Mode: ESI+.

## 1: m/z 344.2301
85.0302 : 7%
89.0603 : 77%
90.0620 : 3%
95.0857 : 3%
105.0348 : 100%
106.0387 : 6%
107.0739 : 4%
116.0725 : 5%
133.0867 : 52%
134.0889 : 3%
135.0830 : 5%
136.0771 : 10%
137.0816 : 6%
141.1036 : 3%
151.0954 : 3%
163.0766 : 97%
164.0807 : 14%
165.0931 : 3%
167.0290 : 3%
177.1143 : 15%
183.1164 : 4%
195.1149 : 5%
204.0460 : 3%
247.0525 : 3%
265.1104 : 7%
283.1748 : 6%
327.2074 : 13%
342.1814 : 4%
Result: [M+NH4]+ of C14H30O8, probably heptaethylene glycol, OCCOCCOCCOCCOCCOCCOCCO. Likely class: Organooxygen compounds. Eluted at 2.6 min.
Possible structures for C14H30O8 [M+NH4]+ (probability): heptaethylene glycol, OCCOCCOCCOCCOCCOCCOCCO: 0.87; not listed: 0.13
Peak formulas, by exact mass: 283.1748 = C12H27O7+ from *OCCOCCOCCOCCOCCOCCO; 177.1143 = C8H17O4+ from *CCOCCOCCOCCO; 163.0766 = C10H11O2+ loss of C4H23NO6; 137.0816 = C5H13O4+; 135.0830 = C9H11O+; 133.0867 = C6H13O3+ from *CCOCCOCCO; 105.0348 = C7H5O+; 89.0603 = C4H9O2+ from *CCOCCO; 85.0302 = C4H5O2+

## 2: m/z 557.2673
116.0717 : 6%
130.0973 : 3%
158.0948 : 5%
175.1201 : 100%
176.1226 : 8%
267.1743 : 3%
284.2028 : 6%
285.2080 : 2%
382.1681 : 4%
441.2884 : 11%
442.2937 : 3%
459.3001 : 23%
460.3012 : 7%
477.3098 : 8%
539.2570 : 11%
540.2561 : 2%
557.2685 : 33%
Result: Losses from the precursor: H2O to 539.2570. By mass alone: 116.0717 C5H10NO2+. Eluted at 2.9 min.

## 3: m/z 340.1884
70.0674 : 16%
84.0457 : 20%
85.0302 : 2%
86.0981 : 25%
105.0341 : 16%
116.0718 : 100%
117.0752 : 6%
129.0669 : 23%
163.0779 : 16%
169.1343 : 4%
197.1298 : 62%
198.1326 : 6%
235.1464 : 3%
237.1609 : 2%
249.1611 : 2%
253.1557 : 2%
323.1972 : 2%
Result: Ion C16H26N3O5+, likely [M+H]+ of C16H25N3O5; structure open. Eluted at 3.0 min.
Possible structures for C16H25N3O5 [M+H]+ (probability): CCC(C)C(NC(=O)C1CCC(=O)N1)C(=O)N1CCCC1C(=O)O: 0.33; CC(C)CC(NC(=O)C1CCC(=O)N1)C(=O)N1CCCC1C(=O)O: 0.09; not listed: 0.58
Peak formulas, by exact mass: 197.1298 = C10H17N2O2+ loss of C6H9NO3; 163.0779 = C10H11O2+ loss of C6H15N3O3; 129.0669 = C5H9N2O2+; 116.0718 = C5H10NO2+; 105.0341 = C7H5O+; 86.0981 = C5H12N+; 84.0457 = C4H6NO+; 70.0674 = C4H8N+

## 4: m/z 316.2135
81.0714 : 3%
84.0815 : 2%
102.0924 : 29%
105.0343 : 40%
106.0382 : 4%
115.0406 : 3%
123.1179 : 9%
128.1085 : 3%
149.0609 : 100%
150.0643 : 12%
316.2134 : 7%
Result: Ion C16H30NO5+, likely [M+H]+ of C16H29NO5; structure open. A better scan would help confirm this. Eluted at 2.4 min.
Possible structures for C16H29NO5 [M+H]+ (probability): COC(=O)CCC(=O)OCCN1C(C)(C)CC(O)CC1(C)C: 0.09; CC1(C)CC(OC(=O)CCCC(=O)O)CC(C)(C)N1CCO (in silico): 0.03; not listed: 0.88
Peak formulas, by exact mass: 316.2134 = C16H30NO5+ precursor; 149.0609 = C9H9O2+ loss of C7H21NO3; 123.1179 = C9H15+ loss of C7H15NO5; 105.0343 = C7H5O+; 102.0924 = C5H12NO+

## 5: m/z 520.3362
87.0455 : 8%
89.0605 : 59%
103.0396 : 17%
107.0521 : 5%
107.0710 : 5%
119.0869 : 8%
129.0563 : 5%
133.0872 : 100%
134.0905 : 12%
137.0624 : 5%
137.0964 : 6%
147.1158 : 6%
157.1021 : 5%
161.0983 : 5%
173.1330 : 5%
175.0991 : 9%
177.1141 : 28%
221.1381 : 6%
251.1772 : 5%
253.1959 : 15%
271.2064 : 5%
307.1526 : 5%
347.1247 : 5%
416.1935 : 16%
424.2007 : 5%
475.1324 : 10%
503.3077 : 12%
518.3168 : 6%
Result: Tentatively undecaethylene glycol, OCCOCCOCCOCCOCCOCCOCCOCCOCCOCCOCCO (C22H46O12, [M+NH4]+). Eluted at 3.2 min.
Possible structures for C22H46O12 [M+NH4]+ (probability): undecaethylene glycol, OCCOCCOCCOCCOCCOCCOCCOCCOCCOCCOCCO: 0.55; CCOC(O)COCCOCCOCCOCCOCCOCCOCCOCCOCCO: 0.04; not listed: 0.41
Peak formulas, by exact mass: 503.3077 = C22H47O12+ loss of NH3; 271.2064 = C19H27O+; 253.1959 = C19H25+; 221.1381 = C10H21O5+; 177.1141 = C8H17O4+; 175.0991 = C8H15O4+; 173.1330 = C13H17+; 161.0983 = C11H13O+; 157.1021 = C12H13+; 147.1158 = C11H15+; 137.0964 = C9H13O+; 133.0872 = C6H13O3+; 129.0563 = C6H9O3+; 119.0869 = C9H11+; 107.0710 = C4H11O3+; 103.0396 = C4H7O3+; 89.0605 = C4H9O2+; 87.0455 = C4H7O2+

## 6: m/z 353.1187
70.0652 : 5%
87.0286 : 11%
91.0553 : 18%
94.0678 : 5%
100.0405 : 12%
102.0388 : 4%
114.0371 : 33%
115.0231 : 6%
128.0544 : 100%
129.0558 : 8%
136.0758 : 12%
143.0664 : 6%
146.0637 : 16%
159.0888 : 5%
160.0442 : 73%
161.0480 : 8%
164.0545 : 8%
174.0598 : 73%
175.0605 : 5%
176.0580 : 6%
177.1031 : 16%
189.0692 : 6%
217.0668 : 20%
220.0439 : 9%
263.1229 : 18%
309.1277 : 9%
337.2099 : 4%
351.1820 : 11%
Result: Tentatively Benzylpenicilloic acid, CC1(C)SC(C(NC(=O)Cc2ccccc2)C(=O)O)NC1C(=O)O (C16H20N2O5S, [M+H]+). Likely class: Carboxylic acids and derivatives. Eluted at 3.4 min.
Possible structures for C16H20N2O5S [M+H]+ (probability): Benzylpenicilloic acid, CC1(C)SC(C(NC(=O)Cc2ccccc2)C(=O)O)NC1C(=O)O: 0.67; CC1(C)C(C(=O)O)N2C(=O)C(NC(=O)Cc3ccccc3)C2[SH]1O: 0.07; not listed: 0.26
Peak formulas, by exact mass: 309.1277 = C15H21N2O3S+ loss of CO2; 263.1229 = C14H19N2OS+ loss of C2H2O4; 220.0439 = C11H10NO2S+ loss of C5H11NO3; 177.1031 = C10H13N2O+ loss of C6H8O4S; 176.0580 = C6H10NO5+ loss of C10H11NS; 174.0598 = C7H12NO2S+ loss of C9H9NO3; 160.0442 = C6H10NO2S+ loss of C10H11NO3; 146.0637 = C6H12NOS+; 136.0758 = C8H10NO+; 128.0544 = C6H10NS+; 115.0231 = C5H7OS+; 114.0371 = C5H8NS+; 102.0388 = C4H8NS+; 100.0405 = C4H6NO2+; 91.0553 = C7H7+; 87.0286 = C4H7S+; 70.0652 = C4H8N+

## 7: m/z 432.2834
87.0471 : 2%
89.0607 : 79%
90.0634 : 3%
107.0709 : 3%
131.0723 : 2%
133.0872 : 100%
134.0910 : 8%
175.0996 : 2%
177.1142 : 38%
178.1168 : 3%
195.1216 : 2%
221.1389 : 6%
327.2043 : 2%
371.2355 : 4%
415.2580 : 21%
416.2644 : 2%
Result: [M+NH4]+ of C18H38O10, probably Nonaethylene glycol, OCCOCCOCCOCCOCCOCCOCCOCCOCCO. Likely class: Organooxygen compounds. Eluted at 3.0 min.
Possible structures for C18H38O10 [M+NH4]+ (probability): Nonaethylene glycol, OCCOCCOCCOCCOCCOCCOCCOCCOCCO: 0.87; not listed: 0.13
Peak formulas, by exact mass: 415.2580 = C18H39O10+ loss of NH3; 221.1389 = C10H21O5+ from *CCOCCOCCOCCOCCO; 177.1142 = C8H17O4+ from *CCOCCOCCOCCO; 133.0872 = C6H13O3+ from *CCOCCOCCO; 89.0607 = C4H9O2+ from *CCOCCO

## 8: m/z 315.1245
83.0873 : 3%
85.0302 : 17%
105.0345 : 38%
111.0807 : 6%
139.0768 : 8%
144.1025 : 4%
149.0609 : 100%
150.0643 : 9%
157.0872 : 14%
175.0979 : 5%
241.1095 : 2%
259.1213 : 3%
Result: Tentatively Diethylene glycol dibenzoate, O=C(OCCOCCOC(=O)c1ccccc1)c1ccccc1 (C18H18O5, [M+H]+). Eluted at 2.6 min.
Possible structures for C18H18O5 [M+H]+ (probability): Diethylene glycol dibenzoate, O=C(OCCOCCOC(=O)c1ccccc1)c1ccccc1: 0.54; not listed: 0.46
Peak formulas, by exact mass: 157.0872 = C8H13O3+ loss of C10H6O2; 149.0609 = C9H9O2+ loss of C9H10O3; 139.0768 = C8H11O2+ loss of C10H8O3; 111.0807 = C7H11O+; 105.0345 = C7H5O+; 85.0302 = C4H5O2+

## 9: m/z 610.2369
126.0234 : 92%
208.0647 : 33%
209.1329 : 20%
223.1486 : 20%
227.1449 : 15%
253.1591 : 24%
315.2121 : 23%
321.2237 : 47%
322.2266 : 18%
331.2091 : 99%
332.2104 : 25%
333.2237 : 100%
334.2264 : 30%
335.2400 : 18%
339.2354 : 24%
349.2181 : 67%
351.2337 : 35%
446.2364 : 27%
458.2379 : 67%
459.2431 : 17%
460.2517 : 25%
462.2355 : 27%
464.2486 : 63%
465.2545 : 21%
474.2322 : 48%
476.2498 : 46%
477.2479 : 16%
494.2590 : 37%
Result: Ion C26H44NO11S2+, likely [M+H]+ of C26H43NO11S2; structure open. Another ion of the same compound would help confirm this. Eluted at 2.4 min.
Peak formulas, by exact mass: 253.1591 = C18H21O+; 223.1486 = C17H19+; 209.1329 = C16H17+; 208.0647 = C7H14NO4S+; 126.0234 = C2H8NO3S+

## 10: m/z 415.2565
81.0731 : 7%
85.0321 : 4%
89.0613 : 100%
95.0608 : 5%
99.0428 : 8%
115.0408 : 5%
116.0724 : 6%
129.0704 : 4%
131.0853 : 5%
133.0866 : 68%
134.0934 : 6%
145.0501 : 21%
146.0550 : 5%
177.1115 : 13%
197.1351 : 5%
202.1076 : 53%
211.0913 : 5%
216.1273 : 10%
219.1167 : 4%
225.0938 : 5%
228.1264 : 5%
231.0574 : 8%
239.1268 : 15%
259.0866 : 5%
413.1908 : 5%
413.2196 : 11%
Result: [M+H]+ of C18H38O10, probably Nonaethylene glycol, OCCOCCOCCOCCOCCOCCOCCOCCOCCO. Likely class: Organooxygen compounds. Eluted at 3.0 min.
Possible structures for C18H38O10 [M+H]+ (probability): Nonaethylene glycol, OCCOCCOCCOCCOCCOCCOCCOCCOCCO: 0.76; not listed: 0.24
Peak formulas, by exact mass: 219.1167 = C17H15+ loss of CH24O10; 197.1351 = C15H17+; 177.1115 = C8H17O4+ from *CCOCCOCCOCCO; 145.0501 = C6H9O4+; 133.0866 = C6H13O3+ from *CCOCCOCCO; 131.0853 = C10H11+; 129.0704 = C10H9+; 115.0408 = C5H7O3+; 99.0428 = C5H7O2+; 89.0613 = C4H9O2+ from *CCOCCO

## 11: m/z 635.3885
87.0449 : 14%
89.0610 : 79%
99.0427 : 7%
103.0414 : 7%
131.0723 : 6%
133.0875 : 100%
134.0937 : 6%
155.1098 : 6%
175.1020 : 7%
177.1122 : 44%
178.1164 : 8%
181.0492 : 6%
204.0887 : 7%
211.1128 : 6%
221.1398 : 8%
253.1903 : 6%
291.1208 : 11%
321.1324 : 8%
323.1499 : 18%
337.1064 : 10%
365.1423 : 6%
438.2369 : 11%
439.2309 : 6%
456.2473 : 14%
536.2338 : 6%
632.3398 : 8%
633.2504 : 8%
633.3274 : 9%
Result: [M+H]+ of C28H58O15, probably HO-PEG14-OH, OCCOCCOCCOCCOCCOCCOCCOCCOCCOCCOCCOCCOCCOCCO. Likely class: Organooxygen compounds. Eluted at 3.5 min.
Possible structures for C28H58O15 [M+H]+ (probability): HO-PEG14-OH, OCCOCCOCCOCCOCCOCCOCCOCCOCCOCCOCCOCCOCCOCCO: 0.76; not listed: 0.24
Peak formulas, by exact mass: 323.1499 = C17H23O6+; 221.1398 = C10H21O5+ from *CCOCCOCCOCCOCCO; 211.1128 = C15H15O+; 181.0492 = C9H9O4+; 177.1122 = C8H17O4+ from *CCOCCOCCOCCO; 133.0875 = C6H13O3+ from *CCOCCOCCO; 131.0723 = C6H11O3+; 103.0414 = C4H7O3+; 99.0427 = C5H7O2+; 89.0610 = C4H9O2+ from *CCOCCO; 87.0449 = C4H7O2+

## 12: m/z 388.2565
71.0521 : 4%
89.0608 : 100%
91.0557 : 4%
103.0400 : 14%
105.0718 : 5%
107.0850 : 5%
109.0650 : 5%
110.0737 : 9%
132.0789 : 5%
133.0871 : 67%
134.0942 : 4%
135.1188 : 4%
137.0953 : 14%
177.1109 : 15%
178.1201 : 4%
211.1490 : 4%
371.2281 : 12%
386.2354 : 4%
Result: [M+NH4]+ of C16H34O9, probably Octaethylene glycol, OCCOCCOCCOCCOCCOCCOCCOCCO. Likely class: Organooxygen compounds. Eluted at 2.9 min.
Possible structures for C16H34O9 [M+NH4]+ (probability): Octaethylene glycol, OCCOCCOCCOCCOCCOCCOCCOCCO: 0.85; not listed: 0.15
Peak formulas, by exact mass: 371.2281 = C16H35O9+ loss of NH3; 137.0953 = C9H13O+; 135.1188 = C10H15+; 133.0871 = C6H13O3+ from *CCOCCOCCO; 109.0650 = C7H9O+; 107.0850 = C8H11+; 105.0718 = C8H9+; 103.0400 = C4H7O3+; 91.0557 = C7H7+; 89.0608 = C4H9O2+ from *CCOCCO

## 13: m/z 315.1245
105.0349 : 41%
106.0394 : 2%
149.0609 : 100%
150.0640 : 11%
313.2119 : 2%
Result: Tentatively Diethylene glycol dibenzoate, O=C(OCCOCCOC(=O)c1ccccc1)c1ccccc1 (C18H18O5, [M+H]+). Eluted at 3.0 min.
Possible structures for C18H18O5 [M+H]+ (probability): Diethylene glycol dibenzoate, O=C(OCCOCCOC(=O)c1ccccc1)c1ccccc1: 0.56; not listed: 0.44
Peak formulas, by exact mass: 149.0609 = C9H9O2+ loss of C9H10O3; 105.0349 = C7H5O+

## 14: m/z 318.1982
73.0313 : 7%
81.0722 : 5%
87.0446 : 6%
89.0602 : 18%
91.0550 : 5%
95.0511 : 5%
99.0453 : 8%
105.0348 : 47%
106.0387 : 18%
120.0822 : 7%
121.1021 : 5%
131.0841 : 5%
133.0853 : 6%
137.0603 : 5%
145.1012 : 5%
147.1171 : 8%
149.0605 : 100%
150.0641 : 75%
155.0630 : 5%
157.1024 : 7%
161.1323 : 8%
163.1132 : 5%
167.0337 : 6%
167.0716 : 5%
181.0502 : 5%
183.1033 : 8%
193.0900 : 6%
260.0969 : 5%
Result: By mass alone: 89.0602 C4H9O2+, 87.0446 C4H7O2+. Eluted at 3.5 min.

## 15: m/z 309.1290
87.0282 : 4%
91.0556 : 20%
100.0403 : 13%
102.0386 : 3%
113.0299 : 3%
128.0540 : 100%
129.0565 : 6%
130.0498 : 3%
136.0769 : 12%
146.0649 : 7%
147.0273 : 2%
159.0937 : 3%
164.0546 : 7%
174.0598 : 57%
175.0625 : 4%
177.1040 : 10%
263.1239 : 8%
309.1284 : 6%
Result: [M+H]+ of C15H20N2O3S, probably benzylpenilloic acid, CC1(C)SC(CNC(=O)Cc2ccccc2)NC1C(=O)O. Likely class: Carboxylic acids and derivatives. Eluted at 3.3 min.
Possible structures for C15H20N2O3S [M+H]+ (probability): benzylpenilloic acid, CC1(C)SC(CNC(=O)Cc2ccccc2)NC1C(=O)O: 0.78; not listed: 0.22
Peak formulas, by exact mass: 309.1284 = C15H21N2O3S+ precursor; 263.1239 = C14H19N2OS+ loss of CH2O2; 177.1040 = C10H13N2O+ loss of C5H8O2S; 174.0598 = C7H12NO2S+ from *CC1NC(C(=O)O)C(C)(C)S1; 164.0546 = C9H10NS+ loss of C6H11NO3; 146.0649 = C6H12NOS+ loss of C9H9NO2; 136.0769 = C8H10NO+ from *NC(=O)Cc1ccccc1; 128.0540 = C6H10NS+ loss of C9H11NO3; 100.0403 = C4H6NO2+; 91.0556 = C7H7+ benzyl/tropylium; 87.0282 = C4H7S+

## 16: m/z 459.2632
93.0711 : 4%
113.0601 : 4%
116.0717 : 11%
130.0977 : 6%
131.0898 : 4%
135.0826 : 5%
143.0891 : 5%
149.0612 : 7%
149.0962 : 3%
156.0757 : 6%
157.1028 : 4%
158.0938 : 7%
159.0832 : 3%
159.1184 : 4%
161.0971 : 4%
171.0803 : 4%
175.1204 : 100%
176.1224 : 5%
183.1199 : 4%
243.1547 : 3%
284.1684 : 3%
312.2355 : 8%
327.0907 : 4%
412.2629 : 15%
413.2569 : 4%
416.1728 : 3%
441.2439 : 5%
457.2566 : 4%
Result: By mass alone: 116.0717 C5H10NO2+. Tentative formulas, best first: C24H35N4O5+, score 0.21. Eluted at 2.9 min.

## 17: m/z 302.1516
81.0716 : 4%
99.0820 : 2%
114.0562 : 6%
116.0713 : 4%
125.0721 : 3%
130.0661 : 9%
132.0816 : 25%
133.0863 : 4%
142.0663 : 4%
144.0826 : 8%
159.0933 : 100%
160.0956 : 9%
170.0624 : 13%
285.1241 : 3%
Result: Likely trp-pro, NC(Cc1c[nH]c2ccccc12)C(=O)N1CCCC1C(=O)O or a close isomer (C16H19N3O3, [M+H]+). Likely class: Carboxylic acids and derivatives. Eluted at 2.8 min.
Possible structures for C16H19N3O3 [M+H]+ (probability): trp-pro, NC(Cc1c[nH]c2ccccc12)C(=O)N1CCCC1C(=O)O: 0.84; not listed: 0.16
Peak formulas, by exact mass: 170.0624 = C11H8NO+ loss of C5H12N2O2; 159.0933 = C10H11N2+ loss of C6H9NO3; 144.0826 = C10H10N+ loss of C6H10N2O3; 142.0663 = C10H8N+ loss of C6H12N2O3; 132.0816 = C9H10N+ loss of C7H10N2O3; 130.0661 = C9H8N+ loss of C7H12N2O3; 116.0713 = C5H10NO2+ loss of C11H10N2O; 114.0562 = C5H8NO2+ loss of C11H12N2O; 81.0716 = C6H9+

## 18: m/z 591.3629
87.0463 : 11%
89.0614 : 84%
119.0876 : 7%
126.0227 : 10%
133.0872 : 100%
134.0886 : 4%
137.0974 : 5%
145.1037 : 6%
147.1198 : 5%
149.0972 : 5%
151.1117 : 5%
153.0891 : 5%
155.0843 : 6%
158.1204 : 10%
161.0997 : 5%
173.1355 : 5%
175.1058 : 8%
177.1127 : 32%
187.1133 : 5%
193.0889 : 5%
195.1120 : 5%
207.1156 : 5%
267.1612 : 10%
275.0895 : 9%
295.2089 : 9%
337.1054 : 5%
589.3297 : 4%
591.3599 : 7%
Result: [M+H]+ of C26H54O14, probably HO-PEG13-OH, OCCOCCOCCOCCOCCOCCOCCOCCOCCOCCOCCOCCOCCO. Likely class: Organooxygen compounds. Eluted at 3.4 min.
Possible structures for C26H54O14 [M+H]+ (probability): HO-PEG13-OH, OCCOCCOCCOCCOCCOCCOCCOCCOCCOCCOCCOCCOCCO: 0.85; not listed: 0.15
Peak formulas, by exact mass: 591.3599 = C26H55O14+ precursor; 295.2089 = C21H27O+; 267.1612 = C15H23O4+; 207.1156 = C16H15+; 193.0889 = C11H13O3+; 187.1133 = C13H15O+; 177.1127 = C8H17O4+ from *CCOCCOCCOCCO; 151.1117 = C10H15O+; 149.0972 = C10H13O+; 145.1037 = C11H13+; 137.0974 = C9H13O+; 133.0872 = C6H13O3+ from *CCOCCOCCO; 119.0876 = C9H11+; 89.0614 = C4H9O2+ from *CCOCCO; 87.0463 = C4H7O2+

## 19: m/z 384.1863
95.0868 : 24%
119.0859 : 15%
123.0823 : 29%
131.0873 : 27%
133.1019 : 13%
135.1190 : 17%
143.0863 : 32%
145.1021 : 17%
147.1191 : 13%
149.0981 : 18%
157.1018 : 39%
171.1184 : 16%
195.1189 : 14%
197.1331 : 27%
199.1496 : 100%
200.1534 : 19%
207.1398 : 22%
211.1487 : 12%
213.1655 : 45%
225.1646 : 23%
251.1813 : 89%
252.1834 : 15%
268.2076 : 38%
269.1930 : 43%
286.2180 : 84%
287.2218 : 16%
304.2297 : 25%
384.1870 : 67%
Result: Ion C19H30NO5S+, likely [M+H]+ of C19H29NO5S; structure open. Likely class: Steroids and steroid derivatives. Eluted at 2.7 min.
Peak formulas, by exact mass: 384.1870 = C19H30NO5S+ precursor; 304.2297 = C19H30NO2+ loss of SO3; 286.2180 = C19H28NO+ loss of H2O4S; 269.1930 = C16H29OS+ loss of C3HNO4; 268.2076 = C16H30NS+ loss of C3O5; 251.1813 = C16H27S+ loss of C3H3NO5; 225.1646 = C17H21+ loss of C2H9NO5S; 213.1655 = C16H21+ loss of C3H9NO5S; 211.1487 = C16H19+ loss of C3H11NO5S; 207.1398 = C13H19O2+ loss of C6H11NO3S; 199.1496 = C15H19+ loss of C4H11NO5S; 197.1331 = C15H17+ loss of C4H13NO5S; 171.1184 = C13H15+; 157.1018 = C12H13+; 149.0981 = C10H13O+; 145.1021 = C11H13+; 143.0863 = C11H11+; 135.1190 = C10H15+; 133.1019 = C10H13+; 131.0873 = C10H11+; 123.0823 = C8H11O+; 119.0859 = C9H11+; 95.0868 = C7H11+

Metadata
Organism or sample type: Homo sapiens
MS platform: maXis
Preparation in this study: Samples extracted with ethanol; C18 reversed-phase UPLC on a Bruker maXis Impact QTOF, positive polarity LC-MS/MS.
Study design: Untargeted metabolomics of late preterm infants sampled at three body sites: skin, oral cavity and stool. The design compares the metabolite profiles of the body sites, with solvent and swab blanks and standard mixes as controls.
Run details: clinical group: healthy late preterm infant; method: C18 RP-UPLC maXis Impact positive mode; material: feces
